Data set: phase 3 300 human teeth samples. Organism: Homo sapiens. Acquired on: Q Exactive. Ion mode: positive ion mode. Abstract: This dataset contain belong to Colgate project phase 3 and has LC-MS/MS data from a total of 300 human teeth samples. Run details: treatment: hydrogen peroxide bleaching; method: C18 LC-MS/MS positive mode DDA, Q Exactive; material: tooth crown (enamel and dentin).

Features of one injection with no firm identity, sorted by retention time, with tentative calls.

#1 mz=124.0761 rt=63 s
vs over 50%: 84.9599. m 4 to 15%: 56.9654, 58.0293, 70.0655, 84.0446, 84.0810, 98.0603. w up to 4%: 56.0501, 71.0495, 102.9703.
Composition C7H10NO+; not identified further. This scan alone may not settle the call. Much of the strong signal is not assigned to this ion.

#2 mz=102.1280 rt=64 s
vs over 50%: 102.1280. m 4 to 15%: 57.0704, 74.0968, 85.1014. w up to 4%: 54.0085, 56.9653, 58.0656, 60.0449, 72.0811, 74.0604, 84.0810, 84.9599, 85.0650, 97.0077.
[M+H]+ of C6H15N, probably Triethylamine, CCN(CC)CC. Estimated probability 0.71.
Peak formulas, by exact mass: 57.0704 C4H9+ (loss of C2H7N) | 58.0656 C3H8N+ (loss of C3H8) | 72.0811 C4H10N+ (loss of C2H6) | 74.0968 C4H12N+ (loss of C2H4) | 85.1014 C6H13+ (loss of NH3) | 102.1280 C6H16N+ (precursor)
Candidates for C6H15N [M+H]+, with the chance of each: Triethylamine, CCN(CC)CC 0.71 | something else 0.29

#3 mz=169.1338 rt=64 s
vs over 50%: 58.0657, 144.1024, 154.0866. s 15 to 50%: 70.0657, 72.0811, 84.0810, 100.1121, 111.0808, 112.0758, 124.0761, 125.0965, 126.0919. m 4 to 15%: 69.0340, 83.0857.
Tentative composition C9H17N2O+. Estimated probability 0.67.
Peak formulas, by exact mass: 58.0657 C3H8N+ | 69.0340 C4H5O+ | 70.0657 C4H8N+ (loss of C5H9NO) | 72.0811 C4H10N+ (loss of C5H7NO) | 83.0857 C6H11+ (loss of C3H6N2O) | 84.0810 C5H10N+ (loss of C4H7NO) | 100.1121 C6H14N+ (loss of C3H3NO) | 111.0808 C7H11O+ (loss of C2H6N2) | 112.0758 C6H10NO+ (loss of C3H7N) | 124.0761 C7H10NO+ (loss of C2H7N) | 125.0965 C8H13O+ (loss of CH4N2) | 126.0919 C7H12NO+ (loss of C2H5N)

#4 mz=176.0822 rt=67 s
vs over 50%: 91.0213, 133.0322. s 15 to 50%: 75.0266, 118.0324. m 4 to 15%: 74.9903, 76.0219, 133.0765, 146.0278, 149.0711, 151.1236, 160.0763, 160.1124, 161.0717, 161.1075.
Tentative composition C9H10N3O+. This scan alone may not settle the call. Much of the strong signal is not assigned to this ion.

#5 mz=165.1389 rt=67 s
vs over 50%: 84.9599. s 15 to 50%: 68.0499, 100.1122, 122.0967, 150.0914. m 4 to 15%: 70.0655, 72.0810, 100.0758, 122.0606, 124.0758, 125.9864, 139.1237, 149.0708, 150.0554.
Composition C10H17N2+; not identified further. This scan alone may not settle the call. Much of the strong signal is not assigned to this ion.

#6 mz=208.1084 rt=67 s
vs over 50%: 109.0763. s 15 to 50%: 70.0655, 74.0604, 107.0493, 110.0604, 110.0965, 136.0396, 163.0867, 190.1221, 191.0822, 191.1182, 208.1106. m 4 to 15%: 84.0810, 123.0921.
Tentative composition C10H14N3O2+. Estimated probability 0.84.
Peak formulas, by exact mass: 70.0655 C4H8N+ | 74.0604 C3H8NO+ | 84.0810 C5H10N+ | 107.0493 C7H7O+ | 109.0763 C6H9N2+ (loss of C4H5NO2) | 110.0604 C6H8NO+ (loss of C4H6N2O) | 110.0965 C7H12N+ (loss of C3H2N2O2) | 123.0921 C7H11N2+ (loss of C3H3NO2) | 136.0396 C7H6NO2+ (loss of C3H8N2) | 163.0867 C9H11N2O+ (loss of CH3NO) | 191.0822 C10H11N2O2+ (loss of NH3) | 208.1106 C10H14N3O2+ (precursor)

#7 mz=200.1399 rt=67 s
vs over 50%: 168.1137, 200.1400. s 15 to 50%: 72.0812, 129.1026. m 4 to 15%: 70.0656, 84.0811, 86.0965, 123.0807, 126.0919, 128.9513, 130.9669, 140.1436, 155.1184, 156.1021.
Tentative composition C9H18N3O2+. Another ion of the same compound would help confirm this. Estimated probability 0.63.
Peak formulas, by exact mass: 70.0656 C4H8N+ | 72.0812 C4H10N+ | 84.0811 C5H10N+ | 86.0965 C5H12N+ | 123.0807 C8H11O+ (loss of CH7N3O) | 126.0919 C7H12NO+ (loss of C2H6N2O) | 129.1026 C6H13N2O+ (loss of C3H5NO) | 155.1184 C8H15N2O+ (loss of CH3NO) | 156.1021 C8H14NO2+ (loss of CH4N2) | 168.1137 C8H14N3O+ (loss of CH4O) | 200.1400 C9H18N3O2+ (precursor)

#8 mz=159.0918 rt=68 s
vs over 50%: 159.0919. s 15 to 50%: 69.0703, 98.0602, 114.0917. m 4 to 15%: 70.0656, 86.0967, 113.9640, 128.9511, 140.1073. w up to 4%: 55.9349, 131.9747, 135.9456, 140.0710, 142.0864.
Tentative composition C10H11N2+. This scan alone may not settle the call.

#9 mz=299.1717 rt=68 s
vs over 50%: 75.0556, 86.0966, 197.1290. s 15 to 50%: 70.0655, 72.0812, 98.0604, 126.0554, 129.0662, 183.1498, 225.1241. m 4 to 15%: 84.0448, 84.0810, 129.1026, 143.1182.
C13H23N4O4+; most likely C13H22N4O4 as [M+H]+. No structure assigned. Estimated probability 0.85.
Peak formulas, by exact mass: 70.0655 C4H8N+ | 72.0812 C4H10N+ | 75.0556 C2H7N2O+ | 84.0448 C4H6NO+ | 84.0810 C5H10N+ | 86.0966 C5H12N+ | 98.0604 C5H8NO+ | 126.0554 C6H8NO2+ | 129.0662 C5H9N2O2+ | 129.1026 C6H13N2O+ | 143.1182 C7H15N2O+ | 183.1498 C10H19N2O+ | 197.1290 C10H17N2O2+ | 225.1241 C11H17N2O3+ (loss of C2H6N2O)

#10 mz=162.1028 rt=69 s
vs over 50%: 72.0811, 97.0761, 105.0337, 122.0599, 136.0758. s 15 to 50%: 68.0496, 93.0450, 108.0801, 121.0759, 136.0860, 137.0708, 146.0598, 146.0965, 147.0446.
Tentative composition C9H12N3+. This scan alone may not settle the call. Much of the strong signal is not assigned to this ion.

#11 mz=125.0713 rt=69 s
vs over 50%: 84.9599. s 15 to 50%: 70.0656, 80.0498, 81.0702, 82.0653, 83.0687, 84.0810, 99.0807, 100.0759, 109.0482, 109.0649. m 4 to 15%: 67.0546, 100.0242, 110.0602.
Composition C6H9N2O+; not identified further. This scan alone may not settle the call. Much of the strong signal is not assigned to this ion.

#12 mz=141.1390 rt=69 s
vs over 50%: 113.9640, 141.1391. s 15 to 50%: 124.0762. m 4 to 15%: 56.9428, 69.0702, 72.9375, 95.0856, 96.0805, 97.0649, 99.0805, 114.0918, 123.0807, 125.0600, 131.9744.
Low-mass fragments fit 96.0805 C6H10N+, 95.0856 C7H11+, 69.0702 C5H9+.

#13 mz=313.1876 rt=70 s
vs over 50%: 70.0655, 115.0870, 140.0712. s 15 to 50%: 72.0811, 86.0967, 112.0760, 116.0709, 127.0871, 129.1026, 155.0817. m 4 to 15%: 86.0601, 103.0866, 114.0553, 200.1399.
Tentative composition C14H25N4O4+. Another ion of the same compound would help confirm this. Estimated probability 0.74.
Peak formulas, by exact mass: 70.0655 C4H8N+ | 72.0811 C4H10N+ | 86.0601 C4H8NO+ | 86.0967 C5H12N+ | 103.0866 C4H11N2O+ | 112.0760 C6H10NO+ | 114.0553 C5H8NO2+ | 115.0870 C5H11N2O+ | 116.0709 C5H10NO2+ | 127.0871 C6H11N2O+ | 129.1026 C6H13N2O+ | 140.0712 C7H10NO2+ | 155.0817 C7H11N2O2+ | 200.1399 C9H18N3O2+

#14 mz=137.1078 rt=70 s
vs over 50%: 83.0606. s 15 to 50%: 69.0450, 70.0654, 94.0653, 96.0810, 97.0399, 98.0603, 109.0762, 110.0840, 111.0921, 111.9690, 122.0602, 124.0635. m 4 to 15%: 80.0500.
Tentative composition C8H13N2+. Estimated probability 0.77.
Peak formulas, by exact mass: 69.0450 C3H5N2+ (loss of C5H8) | 70.0654 C4H8N+ (loss of C4H5N) | 80.0500 C5H6N+ (loss of C3H7N) | 83.0606 C4H7N2+ (loss of C4H6) | 94.0653 C6H8N+ (loss of C2H5N) | 96.0810 C6H10N+ (loss of C2H3N) | 109.0762 C6H9N2+ (loss of C2H4) | 111.0921 C6H11N2+ (loss of C2H2)

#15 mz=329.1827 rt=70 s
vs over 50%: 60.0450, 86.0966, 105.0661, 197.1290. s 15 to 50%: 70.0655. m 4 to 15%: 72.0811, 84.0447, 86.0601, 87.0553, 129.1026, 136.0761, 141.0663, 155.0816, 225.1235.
C14H25N4O5+; most likely C14H24N4O5 as [M+H]+. No structure assigned. Estimated probability 0.89.
Peak formulas, by exact mass: 60.0450 C2H6NO+ | 70.0655 C4H8N+ | 72.0811 C4H10N+ | 84.0447 C4H6NO+ | 86.0601 C4H8NO+ | 86.0966 C5H12N+ | 87.0553 C3H7N2O+ | 105.0661 C3H9N2O2+ | 129.1026 C6H13N2O+ | 136.0761 C8H10NO+ | 141.0663 C6H9N2O2+ | 155.0816 C7H11N2O2+ | 197.1290 C10H17N2O2+ | 225.1235 C11H17N2O3+
Candidates for C14H24N4O5 [M+H]+, with the chance of each: CC(C)CC(NC(=O)C1CCC(=O)N1)C(=O)NC(CO)C(N)=O (in silico) 0.10 | something else 0.90

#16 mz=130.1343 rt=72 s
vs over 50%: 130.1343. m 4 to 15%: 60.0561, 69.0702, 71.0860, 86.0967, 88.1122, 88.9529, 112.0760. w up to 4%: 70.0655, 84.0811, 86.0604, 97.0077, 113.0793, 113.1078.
C6H16N3+; most likely C6H15N3 as [M+H]+. No structure assigned. Estimated probability 0.89.
Peak formulas, by exact mass: 69.0702 C5H9+ (loss of CH7N3) | 70.0655 C4H8N+ (loss of C2H8N2) | 71.0860 C5H11+ (loss of CH5N3) | 84.0811 C5H10N+ (loss of CH6N2) | 86.0967 C5H12N+ (loss of CH4N2) | 88.1122 C5H14N+ (loss of CH2N2) | 113.1078 C6H13N2+ (loss of NH3) | 130.1343 C6H16N3+ (precursor)

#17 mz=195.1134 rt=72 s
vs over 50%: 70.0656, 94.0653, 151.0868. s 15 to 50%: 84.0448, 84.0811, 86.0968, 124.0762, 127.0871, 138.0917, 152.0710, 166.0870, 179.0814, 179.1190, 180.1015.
C10H15N2O2+; most likely C10H14N2O2 as [M+H]+. No structure assigned. This scan alone may not settle the call. Estimated probability 0.78.
Peak formulas, by exact mass: 70.0656 C4H8N+ | 84.0448 C4H6NO+ | 84.0811 C5H10N+ | 86.0968 C5H12N+ | 94.0653 C6H8N+ | 124.0762 C7H10NO+ (loss of C3H5NO) | 127.0871 C6H11N2O+ (loss of C4H4O) | 138.0917 C8H12NO+ (loss of C2H3NO) | 151.0868 C8H11N2O+ (loss of C2H4O) | 152.0710 C8H10NO2+ (loss of C2H5N) | 166.0870 C9H12NO2+ (loss of CH3N) | 179.0814 C9H11N2O2+ (loss of CH4)
Candidates for C10H14N2O2 [M+H]+, with the chance of each: Laccarin, CC(O)=C1C(O)=NC2C1=NCCC2C 0.08 | O=C1C2CCCN2C(=O)C2CCCN12 0.07 | something else 0.85

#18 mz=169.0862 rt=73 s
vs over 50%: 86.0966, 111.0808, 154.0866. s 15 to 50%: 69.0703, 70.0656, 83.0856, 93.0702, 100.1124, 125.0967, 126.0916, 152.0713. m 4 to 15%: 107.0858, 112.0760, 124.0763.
Neutral losses: CO2 to 125.0967, C3H2O3 to 83.0856. Low-mass fragments fit 125.0967 C8H13O+, 124.0763 C7H10NO+, 112.0760 C6H10NO+, 111.0808 C7H11O+, 107.0858 C8H11+, 93.0702 C7H9+, 83.0856 C6H11+, 69.0703 C5H9+.

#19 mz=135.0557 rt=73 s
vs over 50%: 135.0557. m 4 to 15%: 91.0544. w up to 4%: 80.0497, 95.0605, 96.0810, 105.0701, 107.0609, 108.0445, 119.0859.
Composition C7H7N2O+; not identified further.

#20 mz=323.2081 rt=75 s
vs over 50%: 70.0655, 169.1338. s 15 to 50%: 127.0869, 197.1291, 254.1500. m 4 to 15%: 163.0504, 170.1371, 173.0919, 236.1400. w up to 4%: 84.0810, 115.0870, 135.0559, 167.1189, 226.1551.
C16H27N4O3+; most likely C16H26N4O3 as [M+H]+. No structure assigned. Estimated probability 0.85.
Peak formulas, by exact mass: 70.0655 C4H8N+ | 127.0869 C6H11N2O+ | 163.0504 C8H7N2O2+ | 169.1338 C9H17N2O+ | 173.0919 C7H13N2O3+ | 197.1291 C10H17N2O2+ | 236.1400 C12H18N3O2+ (loss of C4H9NO) | 254.1500 C12H20N3O3+ (loss of C4H7N)

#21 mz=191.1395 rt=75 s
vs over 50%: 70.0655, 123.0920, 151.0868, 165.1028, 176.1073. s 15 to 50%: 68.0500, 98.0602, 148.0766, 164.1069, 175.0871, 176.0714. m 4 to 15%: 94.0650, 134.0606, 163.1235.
Tentative composition C8H19N2O3+. This scan alone may not settle the call. Much of the strong signal is not assigned to this ion.

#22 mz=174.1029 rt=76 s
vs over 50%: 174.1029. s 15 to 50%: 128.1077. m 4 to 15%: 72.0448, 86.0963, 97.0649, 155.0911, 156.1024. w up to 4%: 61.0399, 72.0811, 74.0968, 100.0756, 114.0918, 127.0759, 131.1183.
Low-mass fragments fit 97.0649 C6H9O+, 86.0963 C5H12N+, 74.0968 C4H12N+, 72.0811 C4H10N+.

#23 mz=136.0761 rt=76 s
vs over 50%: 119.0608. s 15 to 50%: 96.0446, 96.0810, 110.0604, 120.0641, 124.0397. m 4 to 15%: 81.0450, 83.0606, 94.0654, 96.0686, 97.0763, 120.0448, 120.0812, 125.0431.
Tentative composition C8H10NO+. Much of the strong signal is not assigned to this ion.

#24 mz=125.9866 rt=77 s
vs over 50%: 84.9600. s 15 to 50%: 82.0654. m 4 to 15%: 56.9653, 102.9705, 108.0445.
Probably not a sample metabolite as such: calcium adduct ion, CaC3H4NO2+. Estimated probability 0.65.

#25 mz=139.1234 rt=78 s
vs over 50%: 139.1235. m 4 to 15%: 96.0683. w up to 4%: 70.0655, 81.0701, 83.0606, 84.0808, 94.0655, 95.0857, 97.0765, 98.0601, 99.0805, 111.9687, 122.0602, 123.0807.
C8H15N2+; most likely C8H14N2 as [M+H]+. No structure assigned. Estimated probability 0.77.
Peak formulas, by exact mass: 70.0655 C4H8N+ (loss of C4H7N) | 81.0701 C6H9+ (loss of C2H6N2) | 83.0606 C4H7N2+ (loss of C4H8) | 84.0808 C5H10N+ (loss of C3H5N) | 94.0655 C6H8N+ (loss of C2H7N) | 95.0857 C7H11+ (loss of CH4N2) | 97.0765 C5H9N2+ (loss of C3H6) | 139.1235 C8H15N2+ (precursor)
Candidates, with the chance of each: C4mim, CCCCn1cc[n+](C)c1 as [M]+ 0.12 | 1-methyl-5-(2-methylpropyl)imidazole, CC(C)Cc1cncn1C as [M+H]+ 0.06 | 5-butyl-2-methyl-1H-imidazole, CCCCc1cnc(C)[nH]1 as [M+H]+ 0.06 | something else 0.76

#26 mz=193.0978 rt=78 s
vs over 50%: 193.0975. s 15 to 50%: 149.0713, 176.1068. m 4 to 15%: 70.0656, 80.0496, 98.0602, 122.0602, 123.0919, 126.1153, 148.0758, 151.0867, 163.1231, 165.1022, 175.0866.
Tentative composition C10H13N2O2+. This scan alone may not settle the call. Estimated probability 0.85.
Peak formulas, by exact mass: 70.0656 C4H8N+ | 80.0496 C5H6N+ | 98.0602 C5H8NO+ (loss of C5H5NO) | 122.0602 C7H8NO+ (loss of C3H5NO) | 123.0919 C7H11N2+ (loss of C3H2O2) | 148.0758 C9H10NO+ (loss of CH3NO) | 149.0713 C8H9N2O+ (loss of C2H4O) | 151.0867 C8H11N2O+ (loss of C2H2O) | 165.1022 C9H13N2O+ (loss of CO) | 175.0866 C10H11N2O+ (loss of H2O) | 193.0975 C10H13N2O2+ (precursor)
Candidates, with the chance of each: O=C1C2CCCN2C(=O)C2=CCCN12 as [M+H]+ (in silico) 0.09 | Pelopurin A, O=C1C2CCCN2C(=O)C2(O)CCCN12 as [M+H-H2O]+ 0.03 | something else 0.88

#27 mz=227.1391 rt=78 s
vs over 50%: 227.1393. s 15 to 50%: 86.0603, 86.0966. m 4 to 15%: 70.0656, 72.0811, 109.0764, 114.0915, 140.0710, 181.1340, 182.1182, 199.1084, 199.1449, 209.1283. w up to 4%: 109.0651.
[M+H]+ of C11H18N2O3; a weak lead is cyclo(L-Leu-L-4-Hyp), CC(C)CC1NC(=O)C2CC(O)CN2C1=O or something close to it. Estimated probability 0.57.
Peak formulas, by exact mass: 70.0656 C4H8N+ | 72.0811 C4H10N+ | 86.0603 C4H8NO+ | 86.0966 C5H12N+ | 109.0651 C7H9O+ | 109.0764 C6H9N2+ | 114.0915 C6H12NO+ | 140.0710 C7H10NO2+ (loss of C4H9NO) | 181.1340 C10H17N2O+ (loss of CH2O2) | 182.1182 C10H16NO2+ (loss of CH3NO) | 199.1084 C9H15N2O3+ (loss of C2H4) | 199.1449 C10H19N2O2+ (loss of CO) | 209.1283 C11H17N2O2+ (loss of H2O) | 227.1393 C11H19N2O3+ (precursor)
Candidates for C11H18N2O3 [M+H]+, with the chance of each: cyclo(L-Leu-L-4-Hyp), CC(C)CC1NC(=O)C2CC(O)CN2C1=O 0.19 | CC(C)CC1NC(=O)C2C(O)CCN2C1=O 0.09 | CCC(C)C1NC(=O)C2CC(O)CN2C1=O 0.04 | something else 0.68

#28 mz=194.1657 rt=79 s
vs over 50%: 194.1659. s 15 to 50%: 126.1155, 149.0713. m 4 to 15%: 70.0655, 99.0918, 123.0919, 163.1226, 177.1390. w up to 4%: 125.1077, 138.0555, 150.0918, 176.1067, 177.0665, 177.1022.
Tentative composition C11H20N3+. Another ion of the same compound would help confirm this. Estimated probability 0.72.
Peak formulas, by exact mass: 70.0655 C4H8N+ | 99.0918 C5H11N2+ (loss of C6H9N) | 123.0919 C7H11N2+ (loss of C4H9N) | 125.1077 C7H13N2+ (loss of C4H7N) | 163.1226 C10H15N2+ (loss of CH5N) | 177.1390 C11H17N2+ (loss of NH3) | 194.1659 C11H20N3+ (precursor)

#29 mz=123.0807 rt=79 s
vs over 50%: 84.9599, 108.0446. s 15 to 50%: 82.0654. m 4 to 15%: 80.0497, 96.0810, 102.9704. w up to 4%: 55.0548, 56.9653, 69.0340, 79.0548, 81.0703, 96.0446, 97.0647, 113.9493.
Tentative composition C8H11O+. This scan alone may not settle the call. Much of the strong signal is not assigned to this ion.
